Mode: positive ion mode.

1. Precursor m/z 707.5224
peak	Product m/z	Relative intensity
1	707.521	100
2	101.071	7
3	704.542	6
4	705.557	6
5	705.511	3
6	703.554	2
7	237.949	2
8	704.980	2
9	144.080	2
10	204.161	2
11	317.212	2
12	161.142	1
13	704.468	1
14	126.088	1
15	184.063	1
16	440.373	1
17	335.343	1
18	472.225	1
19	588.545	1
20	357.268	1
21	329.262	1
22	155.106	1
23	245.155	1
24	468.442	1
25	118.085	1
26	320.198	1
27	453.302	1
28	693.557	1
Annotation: Fragments with one fitting formula: 144.080 C10H10N+, 101.071 C4H9N2O+. No confident formula. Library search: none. RT 783 s.

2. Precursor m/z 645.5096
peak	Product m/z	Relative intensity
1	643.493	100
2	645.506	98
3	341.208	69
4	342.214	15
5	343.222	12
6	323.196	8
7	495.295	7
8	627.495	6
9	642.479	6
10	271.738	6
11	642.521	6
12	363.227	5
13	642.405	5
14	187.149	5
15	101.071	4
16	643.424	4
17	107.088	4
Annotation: Best ion formula, uncertain: C40H69O6+. A better scan would help confirm this. RT 762 s.

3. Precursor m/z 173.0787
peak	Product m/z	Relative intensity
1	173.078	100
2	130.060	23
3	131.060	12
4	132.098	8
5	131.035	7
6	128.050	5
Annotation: No confident formula. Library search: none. RT 766 s.

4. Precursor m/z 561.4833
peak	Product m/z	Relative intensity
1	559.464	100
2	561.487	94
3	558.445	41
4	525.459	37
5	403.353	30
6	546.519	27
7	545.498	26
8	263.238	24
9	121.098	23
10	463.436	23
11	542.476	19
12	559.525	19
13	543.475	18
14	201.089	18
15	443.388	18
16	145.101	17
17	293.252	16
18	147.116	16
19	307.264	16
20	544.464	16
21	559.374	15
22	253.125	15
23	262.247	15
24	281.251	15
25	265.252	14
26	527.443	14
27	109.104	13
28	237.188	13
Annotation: Mass differences fit H2O to 543.475. Fragments with one fitting formula: 145.101 C11H13+. No confident formula. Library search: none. RT 767 s.

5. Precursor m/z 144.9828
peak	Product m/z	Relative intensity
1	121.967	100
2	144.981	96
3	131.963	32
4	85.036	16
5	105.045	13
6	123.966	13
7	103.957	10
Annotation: Likely inorganic or metal-containing ion. Estimated probability 0.80. RT 785 s.

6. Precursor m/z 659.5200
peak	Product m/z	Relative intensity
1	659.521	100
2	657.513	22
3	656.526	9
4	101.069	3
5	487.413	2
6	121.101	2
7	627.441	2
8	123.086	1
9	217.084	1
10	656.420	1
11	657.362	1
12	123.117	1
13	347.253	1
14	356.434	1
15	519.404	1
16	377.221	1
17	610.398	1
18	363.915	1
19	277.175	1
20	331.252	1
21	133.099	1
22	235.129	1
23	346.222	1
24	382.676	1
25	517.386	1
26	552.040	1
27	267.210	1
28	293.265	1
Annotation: Best ion formula, uncertain: C39H72NaO6+. This ion alone may not settle the call. RT 781 s.

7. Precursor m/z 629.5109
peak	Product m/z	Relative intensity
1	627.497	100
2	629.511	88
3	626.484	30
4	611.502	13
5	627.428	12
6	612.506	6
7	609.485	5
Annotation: Mass differences fit H2O to 611.502. Tentative formulas, best first: C35H69N2O7+ (58% of fragment height). Top candidate: [M+H]+ of C35H68N2O7. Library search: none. RT 777 s.

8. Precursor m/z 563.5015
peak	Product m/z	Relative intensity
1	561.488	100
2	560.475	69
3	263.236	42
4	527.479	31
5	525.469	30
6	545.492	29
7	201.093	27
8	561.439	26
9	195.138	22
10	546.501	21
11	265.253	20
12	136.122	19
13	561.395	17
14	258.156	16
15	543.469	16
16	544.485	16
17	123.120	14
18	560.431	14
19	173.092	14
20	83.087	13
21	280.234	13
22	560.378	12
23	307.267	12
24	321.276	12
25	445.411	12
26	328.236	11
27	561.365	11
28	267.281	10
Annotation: Mass differences fit H2O to 545.492, 2 H2O to 527.479. Assigned ions: 545.492 C36H65O3+, 527.479 C36H63O2+, 265.253 C18H33O+, 263.236 C18H31O+, 195.138 C12H19O2+. Best ion formula, uncertain: C36H67O4+. RT 781 s.

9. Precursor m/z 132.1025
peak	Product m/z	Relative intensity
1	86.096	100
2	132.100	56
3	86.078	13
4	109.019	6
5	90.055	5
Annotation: Mass differences fit CH2O2 to 86.096. Fragments with one fitting formula: 90.055 C3H8NO2+, 86.096 C5H12N+. Tentative formulas, best first: C6H14NO2+ (61% of fragment height). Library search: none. RT 778 s.

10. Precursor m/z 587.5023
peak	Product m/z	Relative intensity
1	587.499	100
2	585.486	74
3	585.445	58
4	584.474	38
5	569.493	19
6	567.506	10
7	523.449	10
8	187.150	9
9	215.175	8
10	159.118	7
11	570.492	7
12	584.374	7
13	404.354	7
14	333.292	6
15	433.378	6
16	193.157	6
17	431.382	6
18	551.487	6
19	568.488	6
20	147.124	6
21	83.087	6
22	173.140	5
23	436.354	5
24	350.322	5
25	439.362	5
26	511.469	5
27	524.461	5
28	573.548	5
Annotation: Mass differences fit H2O to 569.493. Fragments with one fitting formula: 147.124 C5H15N4O+. No confident formula. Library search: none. RT 757 s.

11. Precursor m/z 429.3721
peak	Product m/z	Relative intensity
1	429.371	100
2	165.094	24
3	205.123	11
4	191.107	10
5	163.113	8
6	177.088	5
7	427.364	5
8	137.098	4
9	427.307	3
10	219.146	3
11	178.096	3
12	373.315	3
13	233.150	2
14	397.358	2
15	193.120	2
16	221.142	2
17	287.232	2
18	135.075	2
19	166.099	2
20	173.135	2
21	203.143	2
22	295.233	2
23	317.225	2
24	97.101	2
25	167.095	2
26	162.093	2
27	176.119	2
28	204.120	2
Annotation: Assigned ions: 205.123 C13H17O2+, 203.143 C14H19O+, 191.107 C12H15O2+, 163.113 C11H15O+, 97.101 C7H13+. Ion formula C29H49O2+; adduct and structure open. RT 758 s.

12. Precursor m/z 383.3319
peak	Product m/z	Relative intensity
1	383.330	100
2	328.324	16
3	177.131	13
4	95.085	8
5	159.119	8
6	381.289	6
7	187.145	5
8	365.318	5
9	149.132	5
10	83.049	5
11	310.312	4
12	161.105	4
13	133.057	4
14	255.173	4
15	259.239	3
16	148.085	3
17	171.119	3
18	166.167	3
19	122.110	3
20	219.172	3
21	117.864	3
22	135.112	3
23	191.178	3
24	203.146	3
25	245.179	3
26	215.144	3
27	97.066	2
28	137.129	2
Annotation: Best ion formula, uncertain: C27H43O+. A better scan would help confirm this. RT 763 s.

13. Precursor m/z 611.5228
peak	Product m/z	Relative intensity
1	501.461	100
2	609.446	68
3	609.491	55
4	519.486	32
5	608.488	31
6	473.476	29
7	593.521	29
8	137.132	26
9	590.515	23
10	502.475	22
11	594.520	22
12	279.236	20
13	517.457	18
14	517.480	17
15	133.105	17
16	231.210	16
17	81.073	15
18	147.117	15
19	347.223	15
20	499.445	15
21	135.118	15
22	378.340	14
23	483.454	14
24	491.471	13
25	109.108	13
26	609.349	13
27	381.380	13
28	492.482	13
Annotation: Fragments with one fitting formula: 147.117 C11H15+, 137.132 C10H17+. No confident formula. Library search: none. RT 775 s.

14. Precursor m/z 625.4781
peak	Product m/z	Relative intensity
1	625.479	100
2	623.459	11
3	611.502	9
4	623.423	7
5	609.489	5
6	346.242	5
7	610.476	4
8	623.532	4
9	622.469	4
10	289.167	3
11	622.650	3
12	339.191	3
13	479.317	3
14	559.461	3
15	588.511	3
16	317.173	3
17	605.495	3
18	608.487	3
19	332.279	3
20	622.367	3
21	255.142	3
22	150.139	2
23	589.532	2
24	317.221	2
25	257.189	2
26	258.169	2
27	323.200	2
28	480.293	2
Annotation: Best ion formula, uncertain: C38H66NaO5+. This ion alone may not settle the call. RT 781 s.

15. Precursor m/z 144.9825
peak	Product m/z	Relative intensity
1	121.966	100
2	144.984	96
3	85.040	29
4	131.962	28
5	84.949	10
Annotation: Best ion formula, uncertain: C5H2N2NaS+. Much of the strong signal is not assigned to this ion. RT 751 s.

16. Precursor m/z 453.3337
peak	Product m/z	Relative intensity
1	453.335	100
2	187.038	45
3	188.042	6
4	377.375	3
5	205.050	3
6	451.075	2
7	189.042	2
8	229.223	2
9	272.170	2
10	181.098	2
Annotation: Best ion formula, uncertain: C30H45O3+. A better scan would help confirm this. RT 771 s.

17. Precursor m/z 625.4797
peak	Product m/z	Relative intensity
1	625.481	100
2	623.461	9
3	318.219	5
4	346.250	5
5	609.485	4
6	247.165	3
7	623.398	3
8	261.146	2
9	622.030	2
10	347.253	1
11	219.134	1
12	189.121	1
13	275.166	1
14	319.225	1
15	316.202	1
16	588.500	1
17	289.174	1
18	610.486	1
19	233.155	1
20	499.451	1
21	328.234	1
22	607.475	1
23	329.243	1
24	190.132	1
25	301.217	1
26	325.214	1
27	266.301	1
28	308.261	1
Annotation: Best ion formula, uncertain: C40H65O5+. A better scan would help confirm this. RT 754 s.

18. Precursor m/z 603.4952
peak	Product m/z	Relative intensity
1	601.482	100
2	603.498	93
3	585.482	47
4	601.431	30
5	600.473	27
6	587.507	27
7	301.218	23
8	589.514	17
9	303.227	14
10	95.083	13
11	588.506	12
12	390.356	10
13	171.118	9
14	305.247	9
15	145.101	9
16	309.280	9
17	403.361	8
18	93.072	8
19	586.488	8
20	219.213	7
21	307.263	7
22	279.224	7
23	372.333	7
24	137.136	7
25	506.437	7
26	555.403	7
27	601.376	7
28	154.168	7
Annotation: Ion formula C38H67O5+; adduct and structure open. A better scan would help confirm this. RT 768 s.

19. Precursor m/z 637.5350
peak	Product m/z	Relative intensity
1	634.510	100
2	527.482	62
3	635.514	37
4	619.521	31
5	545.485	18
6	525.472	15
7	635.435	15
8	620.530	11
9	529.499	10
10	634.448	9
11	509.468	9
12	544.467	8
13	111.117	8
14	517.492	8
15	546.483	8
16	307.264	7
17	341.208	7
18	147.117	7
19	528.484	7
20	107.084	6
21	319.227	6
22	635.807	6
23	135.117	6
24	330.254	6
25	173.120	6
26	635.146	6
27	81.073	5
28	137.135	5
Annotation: Fragments with one fitting formula: 147.117 C11H15+, 135.117 C10H15+, 111.117 C8H15+. No confident formula. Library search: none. RT 776 s.

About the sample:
Organism or sample type: Mus musculus
Acquired on: maXis
Preparation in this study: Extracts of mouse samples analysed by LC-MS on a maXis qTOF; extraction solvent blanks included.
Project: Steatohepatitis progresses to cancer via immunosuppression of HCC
Tags: HCC, NAFLD, NASH
Accession: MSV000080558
